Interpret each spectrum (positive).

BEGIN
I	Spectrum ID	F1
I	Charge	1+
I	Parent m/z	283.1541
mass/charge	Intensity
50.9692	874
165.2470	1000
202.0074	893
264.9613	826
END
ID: Best ion formula, uncertain: C15H23O5+. This ion alone may not settle the call. Some main peaks are unassigned, so the spectrum may be mixed. The spectrum may be mixed. tR 9.0 min. Collision energy 30.

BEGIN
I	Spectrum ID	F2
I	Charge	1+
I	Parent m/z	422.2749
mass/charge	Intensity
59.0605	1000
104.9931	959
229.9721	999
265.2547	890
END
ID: Best ion formula, uncertain: C20H40NO8+. This ion alone may not settle the call. Some main peaks are unassigned, so the spectrum may be mixed. tR 9.0 min. Collision energy 30.

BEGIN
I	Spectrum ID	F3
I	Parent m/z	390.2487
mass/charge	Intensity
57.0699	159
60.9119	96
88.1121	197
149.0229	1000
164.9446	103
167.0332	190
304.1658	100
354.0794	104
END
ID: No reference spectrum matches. No confident formula. By mass alone: 88.1121 C5H14N+, 57.0699 C4H9+. tR 9.0 min. Collision energy 30.

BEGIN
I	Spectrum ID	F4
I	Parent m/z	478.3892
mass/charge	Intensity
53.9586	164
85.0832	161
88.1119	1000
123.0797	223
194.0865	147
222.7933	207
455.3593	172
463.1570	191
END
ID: Best ion formula, uncertain: C29H52NO4+. The spectrum may be mixed. tR 9.0 min. Collision energy 30.
Annotated peaks: 88.1119 = C5H14N+ | 123.0797 = C8H11O+

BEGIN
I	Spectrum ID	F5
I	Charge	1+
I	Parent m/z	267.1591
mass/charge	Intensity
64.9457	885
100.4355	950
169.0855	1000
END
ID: The ion is C15H23O4+. A better scan would help confirm this. Some main peaks are unassigned, so the spectrum may be mixed. The spectrum may be mixed. tR 9.0 min. Collision energy 30.

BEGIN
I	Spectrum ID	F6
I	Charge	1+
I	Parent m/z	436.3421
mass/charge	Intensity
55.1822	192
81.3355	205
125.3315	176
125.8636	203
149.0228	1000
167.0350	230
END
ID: The ion is C26H46NO4+. tR 9.0 min. Collision energy 30.

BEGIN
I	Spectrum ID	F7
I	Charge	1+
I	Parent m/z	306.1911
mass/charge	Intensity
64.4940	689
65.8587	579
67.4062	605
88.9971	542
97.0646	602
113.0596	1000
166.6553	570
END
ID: Best ion formula, uncertain: C14H28NO6+. Some main peaks are unassigned, so the spectrum may be mixed. tR 9.0 min. Collision energy 30.

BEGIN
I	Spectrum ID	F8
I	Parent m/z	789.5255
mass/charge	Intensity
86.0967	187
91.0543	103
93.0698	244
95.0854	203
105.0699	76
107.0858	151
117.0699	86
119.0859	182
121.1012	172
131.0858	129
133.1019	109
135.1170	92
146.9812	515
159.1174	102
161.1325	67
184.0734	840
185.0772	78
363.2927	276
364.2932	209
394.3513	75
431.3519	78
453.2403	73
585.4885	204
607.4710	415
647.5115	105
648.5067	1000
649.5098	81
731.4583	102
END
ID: The ion is C45H75NO8P+. Class: Glycerophospholipids. What was isolated is the M+1 isotope of that ion. tR 9.0 min. Collision energy 30.

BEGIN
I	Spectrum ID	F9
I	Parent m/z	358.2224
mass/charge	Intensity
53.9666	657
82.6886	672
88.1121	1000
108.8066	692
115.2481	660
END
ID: Best ion formula, uncertain: C18H32NO6+. This ion alone may not settle the call. Some main peaks are unassigned, so the spectrum may be mixed. The spectrum may be mixed. tR 9.0 min. Collision energy 30.

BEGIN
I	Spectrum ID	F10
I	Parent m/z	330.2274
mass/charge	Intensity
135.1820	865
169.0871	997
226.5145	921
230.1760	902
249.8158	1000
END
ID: Best ion formula, uncertain: C17H32NO5+. A better scan would help confirm this. Some main peaks are unassigned, so the spectrum may be mixed. The spectrum may be mixed. tR 9.0 min. Collision energy 30.

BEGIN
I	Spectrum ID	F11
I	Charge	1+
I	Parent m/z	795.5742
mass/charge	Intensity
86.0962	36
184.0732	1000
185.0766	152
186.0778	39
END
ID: Best ion formula, uncertain: C45H81NO8P+. tR 9.0 min. Collision energy 30.

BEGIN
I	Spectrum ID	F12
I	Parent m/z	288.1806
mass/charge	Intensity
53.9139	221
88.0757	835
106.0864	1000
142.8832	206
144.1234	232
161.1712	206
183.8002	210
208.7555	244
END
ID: The ion is C14H26NO5+. A better scan would help confirm this. The spectrum may be mixed. tR 9.0 min. Collision energy 30.
Annotated peaks: 88.0757 = C4H10NO+ | 106.0864 = C4H12NO2+

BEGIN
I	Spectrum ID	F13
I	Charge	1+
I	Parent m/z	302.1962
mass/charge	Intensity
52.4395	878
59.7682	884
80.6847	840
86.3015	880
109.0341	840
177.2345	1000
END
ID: Best ion formula, uncertain: C15H28NO5+. A better scan would help confirm this. Some main peaks are unassigned, so the spectrum may be mixed. tR 9.0 min. Collision energy 30.

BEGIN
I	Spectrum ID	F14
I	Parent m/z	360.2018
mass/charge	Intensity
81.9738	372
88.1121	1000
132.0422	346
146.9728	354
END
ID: Best ion formula, uncertain: C17H30NO7+. This ion alone may not settle the call. The spectrum may be mixed. tR 9.0 min. Collision energy 30.
Annotated peaks: 88.1121 = C5H14N+

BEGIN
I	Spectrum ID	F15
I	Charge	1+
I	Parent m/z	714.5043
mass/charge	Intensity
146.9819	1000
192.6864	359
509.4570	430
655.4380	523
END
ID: Likely the lipid PC 29:0 (C37H74NO8P, [M+Na]+). tR 9.0 min. Collision energy 30.
Annotated peaks: 146.9819 = C2H5NaO4P+ | 509.4570 = C32H61O4+

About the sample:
MS platform: Thermo Orbitrap ID-X Tribrid
Run details: method: positive mode lipidomics, C18; run type: pooled QC; chromatography: Reversed phase; Thermo Accucore Vanquish C18+ UHPLC (100 x 2.1mm, 1.5um); material: Worms
Title: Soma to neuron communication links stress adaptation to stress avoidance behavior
